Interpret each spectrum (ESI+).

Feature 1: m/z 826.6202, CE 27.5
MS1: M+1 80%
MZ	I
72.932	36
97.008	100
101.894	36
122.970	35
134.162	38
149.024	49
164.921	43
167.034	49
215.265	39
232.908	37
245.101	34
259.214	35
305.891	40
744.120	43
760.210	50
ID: Ion formula C50H84NO8+; adduct and structure open. Another ion of the same compound would help confirm this. Some main peaks are unassigned, so the spectrum may be mixed. Observed at 336 s.

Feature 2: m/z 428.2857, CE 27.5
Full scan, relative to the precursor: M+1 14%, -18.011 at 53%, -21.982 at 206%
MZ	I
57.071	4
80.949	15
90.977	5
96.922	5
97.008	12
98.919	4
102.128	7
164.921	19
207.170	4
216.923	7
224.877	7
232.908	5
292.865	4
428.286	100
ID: Low-mass fragments fit 102.128 C6H16N+, 57.071 C4H9+. Formula: undetermined. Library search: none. Observed at 352 s.

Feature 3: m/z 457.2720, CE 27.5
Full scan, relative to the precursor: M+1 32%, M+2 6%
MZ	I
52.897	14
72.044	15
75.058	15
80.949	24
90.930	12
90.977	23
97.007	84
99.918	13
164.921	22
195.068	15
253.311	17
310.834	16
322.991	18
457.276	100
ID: Ion formula C26H42KO4+; adduct and structure open. Another ion of the same compound would help confirm this. Some main peaks are unassigned, so the spectrum may be mixed. Observed at 360 s.

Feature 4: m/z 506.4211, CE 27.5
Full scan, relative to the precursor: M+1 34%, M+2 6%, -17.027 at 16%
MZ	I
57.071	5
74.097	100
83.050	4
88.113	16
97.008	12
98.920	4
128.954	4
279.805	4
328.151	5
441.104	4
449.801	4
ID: Low-mass fragments fit 88.113 C5H14N+, 74.097 C4H12N+, 57.071 C4H9+. Tentative formulas, best first: C31H56NO4+ 0.86. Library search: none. Observed at 406 s.

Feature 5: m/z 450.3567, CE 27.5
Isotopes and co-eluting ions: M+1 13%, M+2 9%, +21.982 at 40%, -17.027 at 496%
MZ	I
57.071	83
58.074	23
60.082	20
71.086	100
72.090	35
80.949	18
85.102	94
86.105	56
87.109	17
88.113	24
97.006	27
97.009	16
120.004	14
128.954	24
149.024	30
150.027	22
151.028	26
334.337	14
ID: Low-mass fragments fit 88.113 C5H14N+, 85.102 C6H13+, 71.086 C5H11+, 60.082 C3H10N+. Formula: undetermined. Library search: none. Observed at 438 s.

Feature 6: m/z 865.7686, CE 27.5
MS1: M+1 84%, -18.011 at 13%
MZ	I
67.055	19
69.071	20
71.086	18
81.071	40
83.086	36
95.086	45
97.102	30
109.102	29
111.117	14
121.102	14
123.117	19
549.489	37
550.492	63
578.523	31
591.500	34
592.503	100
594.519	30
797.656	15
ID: Ion formula C53H102NO7+; adduct and structure open. Likely class: Glycerolipids. What was isolated is the M+1 isotope of that ion. (p = 0.92). Observed at 1030 s.

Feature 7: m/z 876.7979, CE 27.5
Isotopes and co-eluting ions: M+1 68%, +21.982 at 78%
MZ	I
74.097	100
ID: Ion formula probably C55H104NO6+. What was isolated is the M+2 isotope of that ion. (p = 0.50). Observed at 1160 s.

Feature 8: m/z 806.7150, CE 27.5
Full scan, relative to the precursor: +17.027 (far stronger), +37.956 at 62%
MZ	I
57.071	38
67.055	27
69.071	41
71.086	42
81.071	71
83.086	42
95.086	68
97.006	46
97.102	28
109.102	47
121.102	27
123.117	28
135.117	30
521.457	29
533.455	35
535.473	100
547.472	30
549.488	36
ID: Low-mass fragments fit 135.117 C10H15+, 109.102 C8H13+, 95.086 C7H11+, 83.086 C6H11+, 81.071 C6H9+, 71.086 C5H11+, 69.071 C5H9+, 57.071 C4H9+. Formula: undetermined. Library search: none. Observed at 1161 s.

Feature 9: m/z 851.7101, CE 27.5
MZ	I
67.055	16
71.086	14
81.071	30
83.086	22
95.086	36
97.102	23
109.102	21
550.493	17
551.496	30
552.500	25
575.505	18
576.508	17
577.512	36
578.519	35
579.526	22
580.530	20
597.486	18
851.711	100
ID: Ion C53H96NaO6+, likely [M+Na]+ of C53H96O6; structure open. Likely class: Glycerolipids. (p = 0.89) The spectrum may be mixed. Observed at 1265 s.

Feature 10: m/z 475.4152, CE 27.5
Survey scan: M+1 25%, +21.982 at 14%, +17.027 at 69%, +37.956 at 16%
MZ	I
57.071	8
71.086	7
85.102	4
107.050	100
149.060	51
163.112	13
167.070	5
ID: [M+H]+ of C31H54O3; probably octadecyl 3-(3-tert-butyl-4-hydroxyphenyl)propanoate, CCCCCCCCCCCCCCCCCCOC(=O)CCc1ccc(O)c(C(C)(C)C)c1 or a near isomer. Likely class: Fatty Acyls. (p = 0.71). Observed at 1641 s.
Structure candidates for C31H54O3 [M+H]+, most likely first: 0.71 octadecyl 3-(3-tert-butyl-4-hydroxyphenyl)propanoate, CCCCCCCCCCCCCCCCCCOC(=O)CCc1ccc(O)c(C(C)(C)C)c1; 0.04 tetradecyl 3-(3,5-ditert-butyl-4-hydroxyphenyl)propanoate, CCCCCCCCCCCCCCOC(=O)CCc1cc(C(C)(C)C)c(O)c(C(C)(C)C)c1; 0.25 something else

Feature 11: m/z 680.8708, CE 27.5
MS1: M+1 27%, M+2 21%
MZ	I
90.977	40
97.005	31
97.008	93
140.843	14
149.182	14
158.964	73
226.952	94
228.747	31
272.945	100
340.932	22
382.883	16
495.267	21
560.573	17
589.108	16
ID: Reads as inorganic or metal-containing ion. (p = 0.65). Observed at 1981 s.

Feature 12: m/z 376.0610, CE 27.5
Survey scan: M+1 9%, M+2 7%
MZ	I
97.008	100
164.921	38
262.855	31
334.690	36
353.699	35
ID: Reads as inorganic or metal-containing ion. (p = 0.65). Observed at 2049 s.

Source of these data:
Source: Homo sapiens
Instrument: Thermo Q Exactive Orbitrap
Strain: TERT-hWA
Extract: hexane phase
Method: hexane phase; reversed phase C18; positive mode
Treatment: adipogenic differentiation cocktail
Time: day 12
Material: Adipocyte spheroids
Data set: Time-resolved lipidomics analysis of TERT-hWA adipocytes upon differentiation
